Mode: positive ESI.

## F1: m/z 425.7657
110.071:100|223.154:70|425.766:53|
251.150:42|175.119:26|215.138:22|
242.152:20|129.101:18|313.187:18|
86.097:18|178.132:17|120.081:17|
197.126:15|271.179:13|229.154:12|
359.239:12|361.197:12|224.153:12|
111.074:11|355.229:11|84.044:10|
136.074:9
Small ions: 120.081 C8H10N+, 110.071 C5H8N3+, 84.044 C4H6NO+. Possible markers: 120.081 (phenylalanine immonium), 110.071 (histidine immonium). Formula: undetermined. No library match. tR 3.3 min.

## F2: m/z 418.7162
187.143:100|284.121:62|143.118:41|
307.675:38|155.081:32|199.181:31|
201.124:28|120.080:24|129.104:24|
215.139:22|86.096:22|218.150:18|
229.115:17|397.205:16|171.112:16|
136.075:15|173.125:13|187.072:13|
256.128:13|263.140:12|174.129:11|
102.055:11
Small ions: 143.118 C7H15N2O+, 120.080 C8H10N+, 102.055 C4H8NO2+, 86.096 C5H12N+. Possible markers: 120.080 (phenylalanine immonium), 86.096 (leucine or isoleucine immonium). Formula: undetermined. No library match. tR 3.2 min.

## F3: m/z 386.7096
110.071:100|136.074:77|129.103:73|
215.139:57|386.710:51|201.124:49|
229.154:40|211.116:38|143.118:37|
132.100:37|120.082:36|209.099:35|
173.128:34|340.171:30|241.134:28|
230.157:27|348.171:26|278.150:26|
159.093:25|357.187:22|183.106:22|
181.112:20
Small ions: 143.118 C7H15N2O+, 110.071 C5H8N3+. Possible markers: 110.071 (histidine immonium). Formula: undetermined. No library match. tR 3.2 min.

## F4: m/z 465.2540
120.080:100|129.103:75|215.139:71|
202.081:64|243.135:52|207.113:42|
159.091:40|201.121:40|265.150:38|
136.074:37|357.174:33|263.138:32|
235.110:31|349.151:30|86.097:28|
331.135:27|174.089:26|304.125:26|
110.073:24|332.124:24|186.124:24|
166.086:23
Small ions: 159.091 C10H11N2+, 129.103 C6H13N2O+, 120.080 C8H10N+, 86.097 C5H12N+. Possible markers: 159.091 (tryptophan immonium), 120.080 (phenylalanine immonium), 86.097 (leucine or isoleucine immonium). Formula: undetermined. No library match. tR 3.1 min.

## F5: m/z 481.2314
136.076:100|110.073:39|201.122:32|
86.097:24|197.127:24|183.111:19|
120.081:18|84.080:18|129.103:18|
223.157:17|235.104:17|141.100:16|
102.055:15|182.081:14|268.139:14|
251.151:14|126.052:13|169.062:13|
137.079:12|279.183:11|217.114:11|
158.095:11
Best ion formula, uncertain: C22H33N4O8+. A better scan would help confirm this. tR 3.2 min.
Peak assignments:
  84.080 C5H10N+
  86.097 C5H12N+
  102.055 C4H8NO2+
  120.081 C8H10N+
  129.103 C6H13N2O+
  136.076 C8H10NO+
  169.062 C10H7N3+•
  182.081 C9H12NO3+
  197.127 C10H17N2O2+
  201.122 C9H17N2O3+
  223.157 C13H21NO2+•
  268.139 C10H22NO7+
  279.183 C16H25NO3+•
Candidates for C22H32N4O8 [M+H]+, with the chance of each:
  CC(C)CC(NC(=O)C(N)CC(=O)O)C(=O)NC(Cc1ccc(O)cc1)C(=O)NC(C)C(=O)O (in silico), p=6%
  CCC(C)C(NC(=O)C(N)CC(=O)O)C(=O)NC(Cc1ccc(O)cc1)C(=O)NC(C)C(=O)O (in silico), p=4%
  something else, p=90%

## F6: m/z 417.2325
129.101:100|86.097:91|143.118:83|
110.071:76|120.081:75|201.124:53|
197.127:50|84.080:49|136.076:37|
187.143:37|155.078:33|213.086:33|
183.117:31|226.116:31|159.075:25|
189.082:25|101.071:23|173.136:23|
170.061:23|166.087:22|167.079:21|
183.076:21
Small ions: 143.118 C7H15N2O+, 136.076 C8H10NO+, 120.081 C8H10N+, 101.071 C4H9N2O+, 86.097 C5H12N+, 84.080 C5H10N+. Possible markers: 136.076 (tyrosine immonium), 120.081 (phenylalanine immonium), 86.097 (leucine or isoleucine immonium). Formula: undetermined. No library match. tR 3.1 min.

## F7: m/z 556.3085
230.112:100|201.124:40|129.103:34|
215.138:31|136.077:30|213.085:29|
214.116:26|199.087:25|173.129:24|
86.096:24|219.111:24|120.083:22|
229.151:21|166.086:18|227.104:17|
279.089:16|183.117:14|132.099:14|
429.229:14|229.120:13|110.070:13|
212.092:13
Small ions: 86.096 C5H12N+. Possible markers: 86.096 (leucine or isoleucine immonium). Formula: undetermined. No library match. tR 3.2 min.

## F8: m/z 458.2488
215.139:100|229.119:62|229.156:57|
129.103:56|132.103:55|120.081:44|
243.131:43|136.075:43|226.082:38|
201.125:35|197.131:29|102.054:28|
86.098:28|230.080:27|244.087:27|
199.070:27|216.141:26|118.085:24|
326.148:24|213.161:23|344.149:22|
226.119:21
Small ions: 120.081 C8H10N+, 102.054 C4H8NO2+. Possible markers: 120.081 (phenylalanine immonium). Formula: undetermined. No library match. tR 3.1 min.

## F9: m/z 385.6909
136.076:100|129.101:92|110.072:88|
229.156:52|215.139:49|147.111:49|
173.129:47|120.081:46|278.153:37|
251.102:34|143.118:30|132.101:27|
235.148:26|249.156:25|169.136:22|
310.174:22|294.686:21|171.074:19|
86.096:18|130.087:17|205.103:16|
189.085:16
Small ions: 143.118 C7H15N2O+, 136.076 C8H10NO+, 130.087 C6H12NO2+, 120.081 C8H10N+, 86.096 C5H12N+. Possible markers: 136.076 (tyrosine immonium), 120.081 (phenylalanine immonium), 86.096 (leucine or isoleucine immonium). Formula: undetermined. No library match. tR 3.2 min.

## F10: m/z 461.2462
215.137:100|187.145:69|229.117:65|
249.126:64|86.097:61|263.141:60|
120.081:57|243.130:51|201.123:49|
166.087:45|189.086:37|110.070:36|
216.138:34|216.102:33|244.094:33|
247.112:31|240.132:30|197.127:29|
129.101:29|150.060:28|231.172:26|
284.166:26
Small ions: 120.081 C8H10N+, 110.070 C5H8N3+. Possible markers: 120.081 (phenylalanine immonium), 110.070 (histidine immonium). Formula: undetermined. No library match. tR 3.3 min.

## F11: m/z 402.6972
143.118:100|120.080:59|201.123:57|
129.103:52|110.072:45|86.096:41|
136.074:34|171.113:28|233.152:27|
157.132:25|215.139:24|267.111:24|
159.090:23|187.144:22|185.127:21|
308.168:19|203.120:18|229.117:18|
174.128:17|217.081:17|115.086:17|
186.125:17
Small ions: 174.128 C12H16N+, 120.080 C8H10N+, 115.086 C5H11N2O+, 86.096 C5H12N+. Possible markers: 120.080 (phenylalanine immonium), 86.096 (leucine or isoleucine immonium). Formula: undetermined. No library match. tR 3.2 min.

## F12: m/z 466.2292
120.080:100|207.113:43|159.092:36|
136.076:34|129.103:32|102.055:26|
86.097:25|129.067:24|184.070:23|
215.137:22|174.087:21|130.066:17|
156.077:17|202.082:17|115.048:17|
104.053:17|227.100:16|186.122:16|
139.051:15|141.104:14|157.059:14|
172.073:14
Ion C21H32N5O7+, likely [M+H]+ of C21H31N5O7; structure open. tR 3.3 min.
Peak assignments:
  86.097 C5H12N+
  102.055 C4H8NO2+
  120.080 C8H10N+
  129.103 C6H13N2O+
  136.076 C8H10NO+
  156.077 C6H10N3O2+
  159.092 C10H11N2+
  174.087 C6H12N3O3+
  202.082 C7H12N3O4+
  207.113 C11H15N2O2+
Candidates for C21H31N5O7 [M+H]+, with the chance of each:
  CC(C)C(NC(=O)C(Cc1ccccc1)NC(=O)C(CO)NC(=O)C(N)CC(N)=O)C(=O)O (in silico), p=15%
  something else, p=85%

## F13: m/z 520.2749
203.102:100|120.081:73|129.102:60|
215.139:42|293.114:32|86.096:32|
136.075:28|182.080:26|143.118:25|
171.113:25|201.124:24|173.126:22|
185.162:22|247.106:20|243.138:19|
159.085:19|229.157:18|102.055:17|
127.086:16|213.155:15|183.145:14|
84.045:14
Best ion formula, uncertain: C25H38N5O7+. A better scan would help confirm this. tR 3.3 min.
Peak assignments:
  84.045 C4H6NO+
  86.096 C5H12N+
  102.055 C4H8NO2+
  120.081 C8H10N+
  127.086 C6H11N2O+
  129.102 C6H13N2O+
  136.075 C8H10NO+
  143.118 C7H15N2O+
  171.113 C8H15N2O2+
  201.124 C9H17N2O3+
  203.102 C8H15N2O4+
  215.139 C10H19N2O3+
  243.138 C16H19O2+
  293.114 C14H17N2O5+
Candidates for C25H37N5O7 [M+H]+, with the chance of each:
  CCOC(=O)C(NC(=O)CNC(=O)C(Cc1ccccc1)NC(=O)C(CC(C)C)NC(=O)CN)C(C)=O, p=10%
  CCC(C)C(NC(=O)C(CC(C)C)NC(=O)O)C(=O)C(=O)NCC(=O)NC(Cc1ccccc1)C(N)=O, p=4%
  something else, p=86%

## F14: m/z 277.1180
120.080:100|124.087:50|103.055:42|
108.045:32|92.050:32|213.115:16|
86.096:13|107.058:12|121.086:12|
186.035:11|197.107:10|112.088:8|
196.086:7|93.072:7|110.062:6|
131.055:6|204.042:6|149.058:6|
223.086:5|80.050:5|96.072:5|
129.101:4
Ion C14H17N2O4+, likely [M+H]+ of C14H16N2O4; structure open. Class: Carboxylic acids and derivatives. tR 3.3 min.
Peak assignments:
  80.050 C5H6N+ (loss of C9H11NO4)
  86.096 C5H12N+ (loss of C9H5NO4)
  103.055 C8H7+ (loss of C6H10N2O4)
  108.045 C6H6NO+ (loss of C8H11NO3)
  120.080 C8H10N+ (loss of C6H7NO4)
  197.107 C13H13N2+ (loss of CH4O4)
  223.086 C14H11N2O+ (loss of 3 H2O)

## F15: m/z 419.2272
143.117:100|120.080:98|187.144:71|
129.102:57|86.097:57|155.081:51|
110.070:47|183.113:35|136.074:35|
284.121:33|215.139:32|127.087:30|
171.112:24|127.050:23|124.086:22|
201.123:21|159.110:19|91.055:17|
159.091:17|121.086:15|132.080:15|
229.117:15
Small ions: 159.091 C10H11N2+, 132.080 C9H10N+, 129.102 C6H13N2O+, 127.087 C6H11N2O+, 127.050 C5H7N2O2+, 124.086 C6H10N3+, 120.080 C8H10N+, 86.097 C5H12N+. Possible markers: 159.091 (tryptophan immonium), 120.080 (phenylalanine immonium), 86.097 (leucine or isoleucine immonium). Formula: undetermined. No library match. tR 3.3 min.

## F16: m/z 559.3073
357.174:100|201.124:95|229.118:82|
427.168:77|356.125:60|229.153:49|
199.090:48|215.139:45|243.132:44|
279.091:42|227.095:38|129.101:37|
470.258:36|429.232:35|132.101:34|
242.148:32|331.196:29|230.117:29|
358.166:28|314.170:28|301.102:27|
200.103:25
Best ion formula, uncertain: C24H43N6O9+. A better scan would help confirm this. tR 3.3 min.
Peak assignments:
  132.101 C6H14NO2+
  200.103 C8H14N3O3+
  201.124 C9H17N2O3+
  215.139 C10H19N2O3+
  229.153 C11H21N2O3+
  230.117 C14H16NO2+
  242.148 C11H20N3O3+
  243.132 C11H19N2O4+
  279.091 C20H11N2+
  314.170 C14H24N3O5+
  331.196 C14H27N4O5+
  357.174 C15H25N4O6+
  470.258 C21H36N5O7+ (loss of C3H7NO2)

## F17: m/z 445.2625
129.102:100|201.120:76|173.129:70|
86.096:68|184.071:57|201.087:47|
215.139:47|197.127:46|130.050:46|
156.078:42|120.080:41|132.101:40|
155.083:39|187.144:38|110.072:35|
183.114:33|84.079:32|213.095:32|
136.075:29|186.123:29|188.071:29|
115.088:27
Small ions: 130.050 C5H8NO3+, 120.080 C8H10N+, 86.096 C5H12N+. Possible markers: 120.080 (phenylalanine immonium). Formula: undetermined. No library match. tR 3.2 min.

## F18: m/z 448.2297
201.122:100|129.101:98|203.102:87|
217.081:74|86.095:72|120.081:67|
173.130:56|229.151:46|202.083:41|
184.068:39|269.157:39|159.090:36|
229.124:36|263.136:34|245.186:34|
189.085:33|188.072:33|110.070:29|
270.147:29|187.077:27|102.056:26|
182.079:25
Small ions: 120.081 C8H10N+. Possible markers: 120.081 (phenylalanine immonium). Formula: undetermined. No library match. tR 3.2 min.

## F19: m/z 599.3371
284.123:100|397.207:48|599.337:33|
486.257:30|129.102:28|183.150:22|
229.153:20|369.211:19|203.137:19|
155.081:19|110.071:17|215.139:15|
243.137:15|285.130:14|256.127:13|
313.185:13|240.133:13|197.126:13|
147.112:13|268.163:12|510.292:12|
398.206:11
Ion C27H47N6O9+, likely [M+H]+ of C27H46N6O9; structure open. tR 3.2 min.
Peak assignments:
  110.071 C5H8N3+
  129.102 C6H13N2O+
  147.112 C6H15N2O2+
  155.081 C7H11N2O2+
  197.126 C8H15N5O+•
  215.139 C10H19N2O3+
  229.153 C11H21N2O3+
  240.133 C11H18N3O3+
  243.137 C16H19O2+
  284.123 C12H18N3O5+
  397.207 C18H29N4O6+
  510.292 C24H40N5O7+ (loss of C3H7NO2)
  599.337 precursor

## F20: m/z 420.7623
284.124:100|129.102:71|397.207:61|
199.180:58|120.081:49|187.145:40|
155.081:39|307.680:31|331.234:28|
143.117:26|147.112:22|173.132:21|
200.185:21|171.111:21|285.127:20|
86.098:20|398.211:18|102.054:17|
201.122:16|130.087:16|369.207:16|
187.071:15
Small ions: 173.132 C13H17+, 147.112 C6H15N2O2+, 130.087 C6H12NO2+, 129.102 C6H13N2O+, 120.081 C8H10N+, 102.054 C4H8NO2+. Possible markers: 120.081 (phenylalanine immonium). Formula: undetermined. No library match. tR 3.2 min.

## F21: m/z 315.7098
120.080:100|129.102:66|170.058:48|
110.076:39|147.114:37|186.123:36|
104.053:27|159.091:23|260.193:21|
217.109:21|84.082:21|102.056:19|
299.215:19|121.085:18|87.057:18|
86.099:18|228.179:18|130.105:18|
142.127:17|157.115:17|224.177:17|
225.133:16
Formula: undetermined. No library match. tR 3.3 min.

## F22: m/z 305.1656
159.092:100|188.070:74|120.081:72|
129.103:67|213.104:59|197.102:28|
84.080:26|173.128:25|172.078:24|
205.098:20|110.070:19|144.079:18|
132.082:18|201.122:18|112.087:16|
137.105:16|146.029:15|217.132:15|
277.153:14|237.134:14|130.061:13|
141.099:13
Small ions: 129.103 C6H13N2O+, 120.081 C8H10N+, 84.080 C5H10N+. Possible markers: 120.081 (phenylalanine immonium), 84.080 (lysine or pipecolate immonium). Formula: undetermined. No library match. tR 3.2 min.

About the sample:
Source: Homo sapiens
MS platform: maXis
Preparation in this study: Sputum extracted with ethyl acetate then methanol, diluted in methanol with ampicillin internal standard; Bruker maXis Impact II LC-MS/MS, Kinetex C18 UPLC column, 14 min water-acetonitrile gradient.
This injection: extract: ethyl acetate and methanol; method: Bruker maXis Impact II, C18 reversed-phase LC-MS/MS; material: sputum; clinical group: cystic fibrosis
Project: Longitudinal CF Sputum Samples
